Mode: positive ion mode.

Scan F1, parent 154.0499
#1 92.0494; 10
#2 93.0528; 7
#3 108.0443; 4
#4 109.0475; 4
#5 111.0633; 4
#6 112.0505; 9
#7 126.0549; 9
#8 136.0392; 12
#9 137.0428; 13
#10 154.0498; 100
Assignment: Ion formula C7H8NO3+; adduct and structure open. RT 1.1 min.
Fragment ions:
- 92.0494: C6H6N+ (CH2O3 lost)
- 108.0443: C6H6NO+ (CH2O2 lost)
- 126.0549: C6H8NO2+ (CO lost)
- 136.0392: C7H6NO2+ (H2O lost)
- 154.0498: C7H8NO3+ precursor

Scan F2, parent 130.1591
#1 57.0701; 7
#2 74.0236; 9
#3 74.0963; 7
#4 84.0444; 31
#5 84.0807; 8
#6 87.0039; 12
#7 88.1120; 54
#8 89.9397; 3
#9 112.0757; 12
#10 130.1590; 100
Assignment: Ion formula probably C8H20N+. RT 1.1 min.

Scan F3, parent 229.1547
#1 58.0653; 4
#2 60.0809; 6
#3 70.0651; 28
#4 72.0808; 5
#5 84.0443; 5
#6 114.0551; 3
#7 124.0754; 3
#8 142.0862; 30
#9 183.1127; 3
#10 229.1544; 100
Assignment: Tentatively Tmap, CC(C(=O)N1CCCC1C(=O)[O-])[N+](C)(C)C (C11H21N2O3, [M]+). Class: Carboxylic acids and derivatives. RT 1.1 min.
Fragment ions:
- 58.0653: C3H8N+ (C8H13NO3 lost)
- 60.0809: C3H10N+ (C8H11NO3 lost)
- 70.0651: C4H8N+ (C7H13NO3 lost)
- 72.0808: C4H10N+ (C7H11NO3 lost)
- 84.0443: C4H6NO+ (C7H15NO2 lost)
- 114.0551: C5H8NO2+ (C6H13NO lost)
- 124.0754: C7H10NO+ (C4H11NO2 lost)
- 142.0862: C7H12NO2+ (C4H9NO lost)
- 183.1127: C9H15N2O2+ (C2H6O lost)
- 229.1544: C11H21N2O3+ precursor
Structure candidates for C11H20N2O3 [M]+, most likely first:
- Tmap, CC(C(=O)N1CCCC1C(=O)[O-])[N+](C)(C)C, p=0.68
- not listed, p=0.32

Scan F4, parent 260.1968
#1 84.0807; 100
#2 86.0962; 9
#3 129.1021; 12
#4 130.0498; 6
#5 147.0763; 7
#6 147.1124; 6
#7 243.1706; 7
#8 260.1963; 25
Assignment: [M+H]+ of C12H25N3O3; a weak lead is H-Lys-Leu-OH, CC(C)CC(NC(=O)C(N)CCCCN)C(=O)O or something close to it. RT 1.1 min.
Fragment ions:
- 84.0807: C5H10N+ (C7H16N2O3 lost)
- 86.0962: C5H12N+ (C7H14N2O3 lost)
- 129.1021: C6H13N2O+ (C6H13NO2 lost)
- 130.0498: C5H8NO3+ (C7H18N2 lost)
- 147.0763: C5H11N2O3+ (C7H15N lost)
- 147.1124: C6H15N2O2+ (C6H11NO lost)
- 243.1706: C12H23N2O3+ (NH3 lost)
- 260.1963: C12H26N3O3+ precursor
Structure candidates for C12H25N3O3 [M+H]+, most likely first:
- H-Lys-Leu-OH, CC(C)CC(NC(=O)C(N)CCCCN)C(=O)O, p=0.57
- Lysyl-Isoleucine, CCC(C)C(NC(=O)C(N)CCCCN)C(=O)O, p=0.04
- not listed, p=0.39

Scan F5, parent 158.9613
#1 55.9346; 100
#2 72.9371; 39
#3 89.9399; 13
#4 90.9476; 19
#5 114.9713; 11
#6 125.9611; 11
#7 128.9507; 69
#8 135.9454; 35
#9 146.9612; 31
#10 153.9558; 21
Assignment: Reads as inorganic or metal-containing ion. RT 1.1 min.

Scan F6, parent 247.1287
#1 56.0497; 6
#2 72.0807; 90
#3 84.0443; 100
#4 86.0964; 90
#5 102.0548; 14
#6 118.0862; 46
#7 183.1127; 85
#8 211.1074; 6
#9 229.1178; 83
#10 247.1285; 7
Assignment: [M+H]+ of C10H18N2O5; a weak lead is H-glu-val-oh, CC(C)C(NC(=O)C(N)CCC(=O)O)C(=O)O or something close to it. Class: Carboxylic acids and derivatives. RT 1.2 min.
Fragment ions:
- 56.0497: C3H6N+ (C7H13NO5 lost)
- 72.0807: C4H10N+ (C6H9NO5 lost)
- 84.0443: C4H6NO+ (C6H13NO4 lost)
- 86.0964: C5H12N+ (C5H7NO5 lost)
- 102.0548: C4H8NO2+ (C6H11NO3 lost)
- 118.0862: C5H12NO2+ (C5H7NO3 lost)
- 183.1127: C9H15N2O2+ (CH2O2 + H2O lost)
- 211.1074: C10H15N2O3+ (2 H2O lost)
- 229.1178: C10H17N2O4+ (H2O lost)
- 247.1285: C10H19N2O5+ precursor
Structure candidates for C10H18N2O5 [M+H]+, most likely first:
- H-glu-val-oh, CC(C)C(NC(=O)C(N)CCC(=O)O)C(=O)O, p=0.66
- gamma-glutamylvaline, CC(C)C(NC(=O)CCC(N)C(=O)O)C(=O)O, p=0.04
- not listed, p=0.30

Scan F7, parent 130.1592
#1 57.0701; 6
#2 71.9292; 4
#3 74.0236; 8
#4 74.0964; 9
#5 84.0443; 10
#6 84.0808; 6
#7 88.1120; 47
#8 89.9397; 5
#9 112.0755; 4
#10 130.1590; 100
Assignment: Ion formula probably C8H20N+. RT 1.2 min.
Fragment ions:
- 57.0701: C4H9+ (C4H11N lost)
- 74.0964: C4H12N+ (C4H8 lost)
- 88.1120: C5H14N+ (C3H6 lost)
- 130.1590: C8H20N+ precursor

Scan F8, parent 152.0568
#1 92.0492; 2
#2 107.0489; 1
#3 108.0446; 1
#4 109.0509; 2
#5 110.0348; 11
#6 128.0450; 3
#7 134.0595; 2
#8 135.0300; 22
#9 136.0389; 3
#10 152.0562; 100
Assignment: Ion formula probably C5H6N5O+. This spectrum alone may not be enough to confirm it. RT 1.2 min.
Fragment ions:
- 109.0509: C4H5N4+ (HNCO lost)
- 110.0348: C4H4N3O+ (CH2N2 lost)
- 135.0300: C5H3N4O+ (NH3 lost)
- 136.0389: C5H4N4O+•
- 152.0562: C5H6N5O+ precursor

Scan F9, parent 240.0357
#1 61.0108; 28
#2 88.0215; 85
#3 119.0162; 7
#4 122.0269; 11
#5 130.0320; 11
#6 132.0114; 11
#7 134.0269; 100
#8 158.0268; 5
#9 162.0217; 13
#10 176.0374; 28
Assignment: Ion formula probably C7H14NO4S2+. Class: Carboxylic acids and derivatives. RT 1.2 min.
Fragment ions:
- 61.0108: C2H5S+ (C5H9NO4S lost)
- 88.0215: C3H6NS+ (C4H8O4S lost)
- 119.0162: C4H7O2S+ (C3H7NO2S lost)
- 122.0269: C3H8NO2S+ (C4H6O2S lost)
- 130.0320: C5H8NOS+ (C2H6O3S lost)
- 132.0114: C4H6NO2S+ (C3H8O2S lost)
- 134.0269: C4H8NO2S+ (C3H6O2S lost)
- 158.0268: C6H8NO2S+ (CH6O2S lost)
- 162.0217: C5H8NO3S+ (C2H6OS lost)
- 176.0374: C6H10NO3S+ (CH4OS lost)

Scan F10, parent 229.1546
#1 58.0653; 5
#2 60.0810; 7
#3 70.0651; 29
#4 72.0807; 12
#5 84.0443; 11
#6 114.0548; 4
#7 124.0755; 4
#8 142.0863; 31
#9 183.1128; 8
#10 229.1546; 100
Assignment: Tentatively Tmap, CC(C(=O)N1CCCC1C(=O)[O-])[N+](C)(C)C (C11H21N2O3, [M]+). RT 1.2 min.
Fragment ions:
- 58.0653: C3H8N+ (C8H13NO3 lost)
- 60.0810: C3H10N+ (C8H11NO3 lost)
- 70.0651: C4H8N+ (C7H13NO3 lost)
- 72.0807: C4H10N+ (C7H11NO3 lost)
- 84.0443: C4H6NO+ (C7H15NO2 lost)
- 114.0548: C5H8NO2+ (C6H13NO lost)
- 124.0755: C7H10NO+ (C4H11NO2 lost)
- 142.0863: C7H12NO2+ (C4H9NO lost)
- 183.1128: C9H15N2O2+ (C2H6O lost)
- 229.1546: C11H21N2O3+ precursor
Structure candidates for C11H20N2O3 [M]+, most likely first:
- Tmap, CC(C(=O)N1CCCC1C(=O)[O-])[N+](C)(C)C, p=0.69
- not listed, p=0.31

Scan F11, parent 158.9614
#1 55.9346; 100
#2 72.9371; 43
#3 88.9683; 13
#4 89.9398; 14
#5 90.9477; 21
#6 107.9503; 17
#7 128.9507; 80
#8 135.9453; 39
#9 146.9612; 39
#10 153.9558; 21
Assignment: Reads as inorganic or metal-containing ion. RT 1.2 min.

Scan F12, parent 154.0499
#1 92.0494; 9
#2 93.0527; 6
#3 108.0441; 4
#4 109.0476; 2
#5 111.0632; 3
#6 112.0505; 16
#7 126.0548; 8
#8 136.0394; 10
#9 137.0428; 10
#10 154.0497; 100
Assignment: Ion formula C7H8NO3+; adduct and structure open. RT 1.2 min.

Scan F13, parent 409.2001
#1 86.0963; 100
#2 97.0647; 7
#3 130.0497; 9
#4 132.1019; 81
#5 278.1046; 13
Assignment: Candidate ion formulas, none certain: C17H33N2O7S+ (88% of fragment height). Low-mass fragments fit 132.1019 C6H14NO2+, 130.0497 C5H8NO3+, 97.0647 C6H9O+, 86.0963 C5H12N+. Possible markers: 86.0963 (leucine or isoleucine immonium). RT 1.2 min.

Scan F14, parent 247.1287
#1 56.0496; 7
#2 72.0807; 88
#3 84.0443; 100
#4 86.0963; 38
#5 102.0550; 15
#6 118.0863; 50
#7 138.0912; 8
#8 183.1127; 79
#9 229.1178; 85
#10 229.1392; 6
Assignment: [M+H]+ of C10H18N2O5; a weak lead is H-glu-val-oh, CC(C)C(NC(=O)C(N)CCC(=O)O)C(=O)O or something close to it. Class: Carboxylic acids and derivatives. RT 1.2 min.
Fragment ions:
- 56.0496: C3H6N+ (C7H13NO5 lost)
- 72.0807: C4H10N+ (C6H9NO5 lost)
- 84.0443: C4H6NO+ (C6H13NO4 lost)
- 86.0963: C5H12N+ (C5H7NO5 lost)
- 102.0550: C4H8NO2+ (C6H11NO3 lost)
- 118.0863: C5H12NO2+ (C5H7NO3 lost)
- 138.0912: C8H12NO+ (C2H7NO4 lost)
- 183.1127: C9H15N2O2+ (CH2O2 + H2O lost)
- 229.1178: C10H17N2O4+ (H2O lost)
Structure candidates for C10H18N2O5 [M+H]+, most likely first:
- H-glu-val-oh, CC(C)C(NC(=O)C(N)CCC(=O)O)C(=O)O, p=0.66
- gamma-glutamylvaline, CC(C)C(NC(=O)CCC(N)C(=O)O)C(=O)O, p=0.04
- not listed, p=0.30

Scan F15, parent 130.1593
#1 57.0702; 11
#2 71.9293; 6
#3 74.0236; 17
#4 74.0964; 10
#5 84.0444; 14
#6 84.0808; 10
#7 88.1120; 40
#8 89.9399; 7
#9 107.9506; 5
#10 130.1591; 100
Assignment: Ion formula probably C8H20N+. RT 1.2 min.

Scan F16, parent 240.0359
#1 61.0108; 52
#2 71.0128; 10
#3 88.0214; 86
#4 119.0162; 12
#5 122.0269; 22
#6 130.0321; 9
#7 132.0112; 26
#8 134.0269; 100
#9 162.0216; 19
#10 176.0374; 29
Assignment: Ion formula probably C7H14NO4S2+. RT 1.3 min.
Fragment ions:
- 61.0108: C2H5S+ (C5H9NO4S lost)
- 71.0128: C3H3O2+ (C4H11NO2S2 lost)
- 88.0214: C3H6NS+ (C4H8O4S lost)
- 119.0162: C4H7O2S+ (C3H7NO2S lost)
- 122.0269: C3H8NO2S+ (C4H6O2S lost)
- 130.0321: C5H8NOS+ (C2H6O3S lost)
- 132.0112: C4H6NO2S+ (C3H8O2S lost)
- 134.0269: C4H8NO2S+ (C3H6O2S lost)
- 162.0216: C5H8NO3S+ (C2H6OS lost)
- 176.0374: C6H10NO3S+ (CH4OS lost)

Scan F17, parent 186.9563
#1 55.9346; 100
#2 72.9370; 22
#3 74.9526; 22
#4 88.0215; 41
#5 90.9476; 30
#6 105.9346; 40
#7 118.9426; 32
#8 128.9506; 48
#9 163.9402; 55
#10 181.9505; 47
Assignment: Reads as inorganic or metal-containing ion. RT 1.3 min.

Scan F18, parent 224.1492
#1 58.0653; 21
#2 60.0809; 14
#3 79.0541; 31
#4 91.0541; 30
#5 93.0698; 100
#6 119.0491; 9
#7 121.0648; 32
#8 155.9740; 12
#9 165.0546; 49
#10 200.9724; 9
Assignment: Low-mass fragments fit 60.0809 C3H10N+, 58.0653 C3H8N+. RT 1.3 min.

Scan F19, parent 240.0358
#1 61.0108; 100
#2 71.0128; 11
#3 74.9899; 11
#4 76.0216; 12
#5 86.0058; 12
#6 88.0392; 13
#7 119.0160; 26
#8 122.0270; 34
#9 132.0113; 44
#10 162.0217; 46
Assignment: Ion C7H14NO4S2+, likely [M+H]+ of C7H13NO4S2; structure open. RT 1.3 min.
Fragment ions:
- 61.0108: C2H5S+ (C5H9NO4S lost)
- 71.0128: C3H3O2+ (C4H11NO2S2 lost)
- 74.9899: C2H3OS+ (C5H11NO3S lost)
- 76.0216: C2H6NS+ (C5H8O4S lost)
- 86.0058: C3H4NS+ (C4H10O4S lost)
- 88.0392: C3H6NO2+ (C4H8O2S2 lost)
- 119.0160: C4H7O2S+ (C3H7NO2S lost)
- 122.0270: C3H8NO2S+ (C4H6O2S lost)
- 132.0113: C4H6NO2S+ (C3H8O2S lost)
- 162.0217: C5H8NO3S+ (C2H6OS lost)

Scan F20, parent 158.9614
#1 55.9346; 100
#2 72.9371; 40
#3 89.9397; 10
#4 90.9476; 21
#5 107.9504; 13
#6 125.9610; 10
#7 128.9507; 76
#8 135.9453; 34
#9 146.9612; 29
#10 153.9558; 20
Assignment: Reads as inorganic or metal-containing ion. RT 1.3 min.

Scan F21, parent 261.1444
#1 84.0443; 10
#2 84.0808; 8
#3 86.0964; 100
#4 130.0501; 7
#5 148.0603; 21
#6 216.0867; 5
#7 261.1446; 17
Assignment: Likely Leu-Glu, CC(C)CC(N)C(=O)NC(CCC(=O)O)C(=O)O or a close isomer (C11H20N2O5, [M+H]+). RT 1.4 min.
Fragment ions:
- 84.0443: C4H6NO+ (C7H15NO4 lost)
- 84.0808: C5H10N+ (C6H11NO5 lost)
- 86.0964: C5H12N+ (C6H9NO5 lost)
- 130.0501: C5H8NO3+ (C6H13NO2 lost)
- 148.0603: C5H10NO4+ (C6H11NO lost)
- 216.0867: C9H14NO5+ (C2H7N lost)
- 261.1446: C11H21N2O5+ precursor
Structure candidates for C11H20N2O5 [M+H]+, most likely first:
- Leu-Glu, CC(C)CC(N)C(=O)NC(CCC(=O)O)C(=O)O, p=0.87
- not listed, p=0.13

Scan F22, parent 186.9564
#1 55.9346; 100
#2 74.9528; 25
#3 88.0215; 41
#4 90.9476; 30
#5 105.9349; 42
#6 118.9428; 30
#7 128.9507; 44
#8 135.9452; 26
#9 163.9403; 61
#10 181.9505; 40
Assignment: Reads as inorganic or metal-containing ion. RT 1.4 min.

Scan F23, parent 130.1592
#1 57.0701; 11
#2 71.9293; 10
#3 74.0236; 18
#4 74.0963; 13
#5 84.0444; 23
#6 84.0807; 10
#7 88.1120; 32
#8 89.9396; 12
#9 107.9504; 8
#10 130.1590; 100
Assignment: Ion formula probably C8H20N+. RT 1.4 min.

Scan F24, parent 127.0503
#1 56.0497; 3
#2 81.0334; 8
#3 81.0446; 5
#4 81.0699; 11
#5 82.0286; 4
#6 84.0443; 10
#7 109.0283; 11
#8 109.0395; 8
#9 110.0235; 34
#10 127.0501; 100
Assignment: Likely Thymine, Cc1cnc(O)nc1O (C5H6N2O2, [M+H]+). Class: Diazines. RT 1.4 min.
Fragment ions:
- 56.0497: C3H6N+ (C2HNO2 lost)
- 81.0446: C4H5N2+ (CH2O2 lost)
- 82.0286: C4H4NO+ (CH3NO lost)
- 84.0443: C4H6NO+ (HNCO lost)
- 109.0395: C5H5N2O+ (H2O lost)
- 110.0235: C5H4NO2+ (NH3 lost)
- 127.0501: C5H7N2O2+ precursor
Structure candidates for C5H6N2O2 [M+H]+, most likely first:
- Thymine, Cc1cnc(O)nc1O, p=0.88
- not listed, p=0.12

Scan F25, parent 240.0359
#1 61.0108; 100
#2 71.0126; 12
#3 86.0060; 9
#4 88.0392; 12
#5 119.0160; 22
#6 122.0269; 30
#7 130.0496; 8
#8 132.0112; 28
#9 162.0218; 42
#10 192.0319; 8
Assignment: Ion C7H14NO4S2+, likely [M+H]+ of C7H13NO4S2; structure open. RT 1.4 min.
Fragment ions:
- 61.0108: C2H5S+ (C5H9NO4S lost)
- 71.0126: C3H3O2+ (C4H11NO2S2 lost)
- 86.0060: C3H4NS+ (C4H10O4S lost)
- 88.0392: C3H6NO2+ (C4H8O2S2 lost)
- 119.0160: C4H7O2S+ (C3H7NO2S lost)
- 122.0269: C3H8NO2S+ (C4H6O2S lost)
- 130.0496: C5H8NO3+ (C2H6OS2 lost)
- 132.0112: C4H6NO2S+ (C3H8O2S lost)
- 162.0218: C5H8NO3S+ (C2H6OS lost)
- 192.0319: C6H10NO4S+ (CH4S lost)

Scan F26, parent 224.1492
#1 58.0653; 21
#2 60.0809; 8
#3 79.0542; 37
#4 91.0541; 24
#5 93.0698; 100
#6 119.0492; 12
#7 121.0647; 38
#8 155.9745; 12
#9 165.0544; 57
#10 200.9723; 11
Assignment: Low-mass fragments fit 60.0809 C3H10N+, 58.0653 C3H8N+. RT 1.4 min.

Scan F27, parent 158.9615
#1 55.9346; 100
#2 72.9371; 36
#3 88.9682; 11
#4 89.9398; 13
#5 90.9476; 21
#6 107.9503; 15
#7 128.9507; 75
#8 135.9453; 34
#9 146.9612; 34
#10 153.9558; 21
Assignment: Reads as inorganic or metal-containing ion. RT 1.4 min.

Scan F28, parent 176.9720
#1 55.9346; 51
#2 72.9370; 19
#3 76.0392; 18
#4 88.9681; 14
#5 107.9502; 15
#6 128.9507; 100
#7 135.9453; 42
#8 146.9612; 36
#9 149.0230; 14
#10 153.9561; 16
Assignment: Reads as inorganic or metal-containing ion. RT 1.4 min.

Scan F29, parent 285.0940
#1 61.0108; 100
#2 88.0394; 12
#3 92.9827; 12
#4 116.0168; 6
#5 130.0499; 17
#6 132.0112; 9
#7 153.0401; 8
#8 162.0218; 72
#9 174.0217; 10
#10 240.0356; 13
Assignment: Mass differences fit C2H7N to 240.0356. Low-mass fragments fit 130.0499 C5H8NO3+, 88.0394 C3H6NO2+. RT 1.4 min.

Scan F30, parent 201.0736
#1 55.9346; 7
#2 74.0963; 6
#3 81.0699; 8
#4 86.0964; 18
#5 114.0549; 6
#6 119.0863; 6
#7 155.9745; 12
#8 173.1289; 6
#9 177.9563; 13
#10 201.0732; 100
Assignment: No confident match or formula. RT 1.4 min.

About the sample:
Organism or sample type: Mus musculus
Instrument: Q Exactive
Preparation in this study: Fecal samples extracted with methanol-water (4:1) with sulfadimethoxine internal standard; reverse-phase C18 LC-MS on Q Exactive, positive electrospray.
Time: day 61
Health: healthy
Extract: methanol-water (4:1)
Material: feces
Method: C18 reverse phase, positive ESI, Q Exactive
Treatment: normal chow diet (control)
Title: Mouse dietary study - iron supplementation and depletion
